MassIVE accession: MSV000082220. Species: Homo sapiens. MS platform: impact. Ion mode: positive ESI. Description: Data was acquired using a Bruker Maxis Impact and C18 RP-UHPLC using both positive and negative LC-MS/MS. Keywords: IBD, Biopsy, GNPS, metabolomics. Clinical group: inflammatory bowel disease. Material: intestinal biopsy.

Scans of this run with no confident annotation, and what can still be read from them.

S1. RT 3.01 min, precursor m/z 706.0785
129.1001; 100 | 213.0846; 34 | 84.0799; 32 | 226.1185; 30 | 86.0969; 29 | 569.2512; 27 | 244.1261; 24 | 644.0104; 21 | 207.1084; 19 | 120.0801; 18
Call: Fragments with one fitting formula: 120.0801 C8H10N+, 84.0799 C5H10N+.

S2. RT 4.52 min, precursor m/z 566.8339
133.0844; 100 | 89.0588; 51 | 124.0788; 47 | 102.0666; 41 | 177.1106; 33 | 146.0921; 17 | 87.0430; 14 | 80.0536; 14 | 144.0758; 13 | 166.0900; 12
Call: Fragments with one fitting formula: 89.0588 C4H9O2+, 87.0430 C4H7O2+.

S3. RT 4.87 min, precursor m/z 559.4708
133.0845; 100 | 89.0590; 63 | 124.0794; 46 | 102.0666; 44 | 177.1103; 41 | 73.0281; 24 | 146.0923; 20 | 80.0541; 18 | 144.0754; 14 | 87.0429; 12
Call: Fragments with one fitting formula: 89.0590 C4H9O2+, 87.0429 C4H7O2+, 73.0281 C3H5O2+.

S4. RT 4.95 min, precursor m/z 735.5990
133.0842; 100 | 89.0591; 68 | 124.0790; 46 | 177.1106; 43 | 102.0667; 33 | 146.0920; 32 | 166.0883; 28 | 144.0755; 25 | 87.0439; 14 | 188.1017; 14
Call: Fragments with one fitting formula: 89.0591 C4H9O2+, 87.0439 C4H7O2+.

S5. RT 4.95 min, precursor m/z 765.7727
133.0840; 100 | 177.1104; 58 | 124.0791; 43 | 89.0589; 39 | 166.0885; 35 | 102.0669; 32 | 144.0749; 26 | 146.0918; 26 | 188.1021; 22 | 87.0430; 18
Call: Fragments with one fitting formula: 89.0589 C4H9O2+, 87.0430 C4H7O2+.

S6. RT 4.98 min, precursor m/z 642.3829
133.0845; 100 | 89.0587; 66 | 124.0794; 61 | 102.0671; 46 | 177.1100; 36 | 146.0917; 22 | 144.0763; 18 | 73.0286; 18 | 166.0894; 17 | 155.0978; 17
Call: Fragments with one fitting formula: 89.0587 C4H9O2+.
